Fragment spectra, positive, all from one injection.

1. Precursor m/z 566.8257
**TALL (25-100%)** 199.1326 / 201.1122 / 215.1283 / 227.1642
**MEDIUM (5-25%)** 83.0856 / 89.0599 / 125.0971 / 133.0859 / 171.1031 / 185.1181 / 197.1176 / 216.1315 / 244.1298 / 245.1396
Small ions: 133.0859 C6H13O3+, 89.0599 C4H9O2+, 83.0856 C6H11+. Often a marker: 133.0859 (polyethylene glycol unit), 89.0599 (polyethylene glycol unit); isomers are possible. Formula: undetermined. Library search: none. tR 779 s.

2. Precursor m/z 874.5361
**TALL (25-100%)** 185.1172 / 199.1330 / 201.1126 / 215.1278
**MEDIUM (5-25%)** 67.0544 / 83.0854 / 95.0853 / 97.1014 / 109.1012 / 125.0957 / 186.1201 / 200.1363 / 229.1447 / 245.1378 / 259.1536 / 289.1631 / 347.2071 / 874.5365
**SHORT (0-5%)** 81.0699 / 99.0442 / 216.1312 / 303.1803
Small ions: 109.1012 C8H13+, 97.1014 C7H13+, 95.0853 C7H11+, 83.0854 C6H11+, 67.0544 C5H7+. Formula: undetermined. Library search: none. tR 803 s.

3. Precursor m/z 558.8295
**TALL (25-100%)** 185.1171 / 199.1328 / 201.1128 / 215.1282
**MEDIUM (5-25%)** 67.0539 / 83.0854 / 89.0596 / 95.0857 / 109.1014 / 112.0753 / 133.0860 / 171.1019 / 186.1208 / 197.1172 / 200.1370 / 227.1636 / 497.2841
Small ions: 171.1019 C9H15O3+, 133.0860 C6H13O3+, 109.1014 C8H13+, 95.0857 C7H11+, 89.0596 C4H9O2+, 83.0854 C6H11+, 67.0539 C5H7+. Often a marker: 133.0860 (polyethylene glycol unit), 89.0596 (polyethylene glycol unit); isomers are possible. Formula: undetermined. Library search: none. tR 812 s.

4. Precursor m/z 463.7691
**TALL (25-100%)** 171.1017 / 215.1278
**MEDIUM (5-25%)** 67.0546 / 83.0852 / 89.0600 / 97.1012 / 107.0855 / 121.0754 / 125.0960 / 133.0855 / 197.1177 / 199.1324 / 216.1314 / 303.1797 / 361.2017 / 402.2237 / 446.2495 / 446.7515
Small ions: 171.1017 C9H15O3+, 125.0960 C8H13O+, 121.0754 C7H9N2+, 107.0855 C8H11+, 97.1012 C7H13+, 89.0600 C4H9O2+, 83.0852 C6H11+, 67.0546 C5H7+. Formula: undetermined. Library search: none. tR 791 s.

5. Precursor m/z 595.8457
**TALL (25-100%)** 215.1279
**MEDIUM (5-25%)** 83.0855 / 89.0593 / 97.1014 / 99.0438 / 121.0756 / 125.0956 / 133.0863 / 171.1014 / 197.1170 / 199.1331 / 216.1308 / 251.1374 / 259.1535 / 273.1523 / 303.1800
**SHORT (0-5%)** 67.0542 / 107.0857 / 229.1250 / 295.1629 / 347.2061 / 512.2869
Small ions: 133.0863 C6H13O3+, 121.0756 C7H9N2+, 97.1014 C7H13+, 89.0593 C4H9O2+, 83.0855 C6H11+. Formula: undetermined. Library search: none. tR 803 s.

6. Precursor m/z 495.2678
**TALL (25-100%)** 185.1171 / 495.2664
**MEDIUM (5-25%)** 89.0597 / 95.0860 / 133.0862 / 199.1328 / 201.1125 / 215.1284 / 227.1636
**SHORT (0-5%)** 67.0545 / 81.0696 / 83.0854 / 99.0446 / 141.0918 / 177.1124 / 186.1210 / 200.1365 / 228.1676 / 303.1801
Small ions: 133.0862 C6H13O3+, 99.0446 C5H7O2+, 95.0860 C7H11+, 89.0597 C4H9O2+, 83.0854 C6H11+, 81.0696 C6H9+, 67.0545 C5H7+. Often a marker: 133.0862 (polyethylene glycol unit), 89.0597 (polyethylene glycol unit); isomers are possible. Formula: undetermined. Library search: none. tR 806 s.

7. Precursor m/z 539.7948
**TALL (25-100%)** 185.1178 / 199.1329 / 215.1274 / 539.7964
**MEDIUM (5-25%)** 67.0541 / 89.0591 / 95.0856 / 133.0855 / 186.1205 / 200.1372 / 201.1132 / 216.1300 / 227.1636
Small ions: 95.0856 C7H11+, 89.0591 C4H9O2+, 67.0541 C5H7+. Often a marker: 89.0591 (polyethylene glycol unit); isomers are possible. Formula: undetermined. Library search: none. tR 810 s.

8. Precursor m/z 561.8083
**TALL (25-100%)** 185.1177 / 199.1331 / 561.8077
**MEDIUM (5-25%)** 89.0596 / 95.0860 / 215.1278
Small ions: 95.0860 C7H11+, 89.0596 C4H9O2+. Often a marker: 89.0596 (polyethylene glycol unit); isomers are possible. Formula: undetermined. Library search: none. tR 813 s.

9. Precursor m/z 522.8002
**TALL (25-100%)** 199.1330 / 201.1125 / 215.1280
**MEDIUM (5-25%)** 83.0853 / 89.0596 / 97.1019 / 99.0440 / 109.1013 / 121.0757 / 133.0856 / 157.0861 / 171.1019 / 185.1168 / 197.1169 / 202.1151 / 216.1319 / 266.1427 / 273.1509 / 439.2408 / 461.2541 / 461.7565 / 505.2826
Small ions: 171.1019 C9H15O3+, 157.0861 C8H13O3+, 121.0757 C7H9N2+, 109.1013 C8H13+, 99.0440 C5H7O2+, 97.1019 C7H13+, 89.0596 C4H9O2+, 83.0853 C6H11+. Often a marker: 89.0596 (polyethylene glycol unit); isomers are possible. Formula: undetermined. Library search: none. tR 775 s.

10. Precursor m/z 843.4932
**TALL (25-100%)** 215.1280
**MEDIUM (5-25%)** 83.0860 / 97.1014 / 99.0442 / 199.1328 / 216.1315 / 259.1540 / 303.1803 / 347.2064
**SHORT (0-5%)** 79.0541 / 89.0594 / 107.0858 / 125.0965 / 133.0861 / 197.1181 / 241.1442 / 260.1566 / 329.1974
Ion formula probably C40H75O18+. Another ion of the same compound would help confirm this. tR 790 s.
Peak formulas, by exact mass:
347.2064 = C17H31O7+
303.1803 = C15H27O6+
259.1540 = C13H23O5+
215.1280 = C11H19O4+
199.1328 = C11H19O3+
107.0858 = C8H11+
99.0442 = C5H7O2+
97.1014 = C7H13+
83.0860 = C6H11+

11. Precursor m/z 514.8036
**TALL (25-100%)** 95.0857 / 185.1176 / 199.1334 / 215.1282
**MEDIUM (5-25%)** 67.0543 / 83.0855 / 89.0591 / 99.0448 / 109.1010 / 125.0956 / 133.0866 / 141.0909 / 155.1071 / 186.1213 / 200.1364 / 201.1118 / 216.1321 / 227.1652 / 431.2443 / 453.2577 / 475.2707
Small ions: 155.1071 C9H15O2+, 141.0909 C8H13O2+, 133.0866 C6H13O3+, 109.1010 C8H13+, 99.0448 C5H7O2+, 95.0857 C7H11+, 89.0591 C4H9O2+, 83.0855 C6H11+, 67.0543 C5H7+. Formula: undetermined. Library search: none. tR 808 s.

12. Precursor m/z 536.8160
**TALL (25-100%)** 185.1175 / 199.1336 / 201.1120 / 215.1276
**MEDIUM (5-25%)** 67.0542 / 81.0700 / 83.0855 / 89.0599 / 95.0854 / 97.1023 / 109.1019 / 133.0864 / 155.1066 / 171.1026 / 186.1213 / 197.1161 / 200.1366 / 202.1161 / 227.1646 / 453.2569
Small ions: 155.1066 C9H15O2+, 133.0864 C6H13O3+, 109.1019 C8H13+, 95.0854 C7H11+, 89.0599 C4H9O2+, 83.0855 C6H11+, 81.0700 C6H9+, 67.0542 C5H7+. Often a marker: 89.0599 (polyethylene glycol unit); isomers are possible. Formula: undetermined. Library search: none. tR 811 s.

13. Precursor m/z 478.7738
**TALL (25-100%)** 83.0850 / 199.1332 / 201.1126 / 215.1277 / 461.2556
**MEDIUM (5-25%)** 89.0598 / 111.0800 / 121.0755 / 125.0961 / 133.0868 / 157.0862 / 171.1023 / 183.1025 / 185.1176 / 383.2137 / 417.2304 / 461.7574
Small ions: 171.1023 C9H15O3+, 157.0862 C8H13O3+, 125.0961 C8H13O+, 121.0755 C7H9N2+, 89.0598 C4H9O2+, 83.0850 C6H11+. Often a marker: 89.0598 (polyethylene glycol unit); isomers are possible. Formula: undetermined. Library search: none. tR 771 s.

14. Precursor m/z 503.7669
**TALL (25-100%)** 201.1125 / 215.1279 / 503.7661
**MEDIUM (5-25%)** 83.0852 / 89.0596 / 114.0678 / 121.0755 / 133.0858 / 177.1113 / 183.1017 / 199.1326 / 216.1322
Small ions: 133.0858 C6H13O3+, 121.0755 C7H9N2+, 89.0596 C4H9O2+, 83.0852 C6H11+. Often a marker: 133.0858 (polyethylene glycol unit), 89.0596 (polyethylene glycol unit); isomers are possible. Formula: undetermined. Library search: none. tR 774 s.

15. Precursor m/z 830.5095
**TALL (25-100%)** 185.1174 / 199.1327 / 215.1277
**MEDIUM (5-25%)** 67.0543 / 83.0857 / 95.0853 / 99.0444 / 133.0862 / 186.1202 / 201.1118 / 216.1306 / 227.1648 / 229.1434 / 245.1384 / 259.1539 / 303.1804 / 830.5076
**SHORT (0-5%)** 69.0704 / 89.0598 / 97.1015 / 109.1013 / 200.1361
Small ions: 133.0862 C6H13O3+, 99.0444 C5H7O2+, 95.0853 C7H11+, 83.0857 C6H11+, 67.0543 C5H7+. Formula: undetermined. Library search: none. tR 800 s.

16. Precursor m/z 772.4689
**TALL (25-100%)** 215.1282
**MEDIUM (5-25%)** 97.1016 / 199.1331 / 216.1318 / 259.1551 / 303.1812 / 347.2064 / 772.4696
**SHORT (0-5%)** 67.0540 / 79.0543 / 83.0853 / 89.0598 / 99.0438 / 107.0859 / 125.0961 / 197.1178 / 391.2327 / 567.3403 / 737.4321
Ion formula probably C36H70NO16+. tR 784 s.
Peak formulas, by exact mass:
772.4696 = C36H70NO16+ (precursor)
347.2064 = C17H31O7+
303.1812 = C15H27O6+
259.1551 = C13H23O5+
215.1282 = C11H19O4+
199.1331 = C11H19O3+
197.1178 = C11H17O3+
99.0438 = C5H7O2+
97.1016 = C7H13+
83.0853 = C6H11+
Ranked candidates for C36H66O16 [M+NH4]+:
O=C(O)CCCCCCCC(=O)OCCOCCOCCOCCOCCOCCOCCOCCOCCOC(=O)CCCCCCCC(=O)O (in silico) (15%)
none of these (85%)

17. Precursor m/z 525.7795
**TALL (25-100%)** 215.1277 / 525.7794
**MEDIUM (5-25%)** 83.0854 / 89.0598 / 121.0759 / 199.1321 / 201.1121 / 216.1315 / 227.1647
Small ions: 121.0759 C7H9N2+, 89.0598 C4H9O2+, 83.0854 C6H11+. Often a marker: 89.0598 (polyethylene glycol unit); isomers are possible. Formula: undetermined. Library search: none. tR 775 s.

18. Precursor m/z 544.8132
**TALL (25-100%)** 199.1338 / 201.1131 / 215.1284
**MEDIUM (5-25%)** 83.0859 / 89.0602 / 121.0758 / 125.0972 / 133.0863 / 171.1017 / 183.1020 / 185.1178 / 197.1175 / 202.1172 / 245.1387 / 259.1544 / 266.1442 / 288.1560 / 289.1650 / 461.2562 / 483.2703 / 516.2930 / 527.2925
Small ions: 171.1017 C9H15O3+, 133.0863 C6H13O3+, 121.0758 C7H9N2+, 89.0602 C4H9O2+, 83.0859 C6H11+. Often a marker: 89.0602 (polyethylene glycol unit); isomers are possible. Formula: undetermined. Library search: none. tR 778 s.

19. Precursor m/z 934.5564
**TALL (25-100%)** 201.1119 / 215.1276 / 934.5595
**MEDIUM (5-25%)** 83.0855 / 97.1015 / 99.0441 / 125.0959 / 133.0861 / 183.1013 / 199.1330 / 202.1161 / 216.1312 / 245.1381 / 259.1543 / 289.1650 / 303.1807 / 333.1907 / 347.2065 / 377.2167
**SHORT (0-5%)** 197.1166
Small ions: 133.0861 C6H13O3+, 99.0441 C5H7O2+, 97.1015 C7H13+, 83.0855 C6H11+. Formula: undetermined. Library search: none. tR 770 s.

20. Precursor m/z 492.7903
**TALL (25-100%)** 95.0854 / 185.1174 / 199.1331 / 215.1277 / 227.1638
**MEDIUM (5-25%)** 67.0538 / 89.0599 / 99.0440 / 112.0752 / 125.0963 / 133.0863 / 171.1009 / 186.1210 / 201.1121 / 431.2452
Small ions: 133.0863 C6H13O3+, 125.0963 C8H13O+, 99.0440 C5H7O2+, 95.0854 C7H11+, 89.0599 C4H9O2+, 67.0538 C5H7+. Often a marker: 89.0599 (polyethylene glycol unit); isomers are possible. Formula: undetermined. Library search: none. tR 805 s.

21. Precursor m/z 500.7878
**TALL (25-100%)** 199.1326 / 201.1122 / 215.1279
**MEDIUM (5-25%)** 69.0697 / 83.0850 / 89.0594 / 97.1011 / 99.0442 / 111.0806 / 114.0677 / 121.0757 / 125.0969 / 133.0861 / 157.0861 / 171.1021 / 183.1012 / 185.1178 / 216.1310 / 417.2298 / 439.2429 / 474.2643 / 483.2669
Small ions: 171.1021 C9H15O3+, 157.0861 C8H13O3+, 133.0861 C6H13O3+, 121.0757 C7H9N2+, 111.0806 C7H11O+, 99.0442 C5H7O2+, 97.1011 C7H13+, 89.0594 C4H9O2+, 83.0850 C6H11+, 69.0697 C5H9+. Often a marker: 89.0594 (polyethylene glycol unit); isomers are possible. Formula: undetermined. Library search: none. tR 773 s.

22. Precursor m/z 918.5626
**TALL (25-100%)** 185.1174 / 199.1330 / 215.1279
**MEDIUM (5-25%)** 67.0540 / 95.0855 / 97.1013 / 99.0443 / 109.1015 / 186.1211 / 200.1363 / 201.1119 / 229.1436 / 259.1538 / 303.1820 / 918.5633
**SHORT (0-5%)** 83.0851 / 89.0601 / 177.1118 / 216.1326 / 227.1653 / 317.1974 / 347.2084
Small ions: 109.1015 C8H13+, 99.0443 C5H7O2+, 97.1013 C7H13+, 95.0855 C7H11+, 67.0540 C5H7+. Formula: undetermined. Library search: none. tR 804 s.

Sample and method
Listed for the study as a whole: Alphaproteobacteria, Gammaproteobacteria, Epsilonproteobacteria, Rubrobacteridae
Acquired on: maXis
Sample: method: C18 reversed phase, positive ESI, maXis QToF; extract: acetone extract of biomass; material: bacterial cells
Project: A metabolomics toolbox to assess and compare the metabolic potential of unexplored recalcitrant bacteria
